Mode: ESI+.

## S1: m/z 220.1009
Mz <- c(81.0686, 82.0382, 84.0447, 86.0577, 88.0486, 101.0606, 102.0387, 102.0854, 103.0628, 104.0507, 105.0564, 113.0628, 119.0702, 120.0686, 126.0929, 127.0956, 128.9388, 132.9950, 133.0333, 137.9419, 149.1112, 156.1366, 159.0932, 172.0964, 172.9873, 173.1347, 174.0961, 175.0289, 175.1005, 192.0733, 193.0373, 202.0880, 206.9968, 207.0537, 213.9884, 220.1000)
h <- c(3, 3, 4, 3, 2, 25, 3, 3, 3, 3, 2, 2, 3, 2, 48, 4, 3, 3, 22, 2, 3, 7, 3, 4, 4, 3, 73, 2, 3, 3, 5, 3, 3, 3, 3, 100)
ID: Likely formula C9H17NO3S ([M+H]+, ion C9H18NO3S+). Likely class: Carboxylic acids and derivatives. Confidence 0.73. Observed at 0.5 min.
Peak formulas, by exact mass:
  84.0447 C4H6NO+
  101.0606 C5H9O2+
  104.0507 C7H6N+
  119.0702 C5H11O3+
  132.9950 C4H5O3S+ loss of C5H13N
  172.0964 C8H14NO3+ loss of CH4S
  174.0961 C8H16NOS+ loss of CH2O2
  220.1000 precursor

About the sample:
Source: Homo sapiens
Acquired on: maXis
Study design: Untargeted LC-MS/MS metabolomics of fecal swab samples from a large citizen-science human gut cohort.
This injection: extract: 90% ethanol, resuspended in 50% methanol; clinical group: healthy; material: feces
Title: AmericanGut3K dataset
Keywords: Fecal
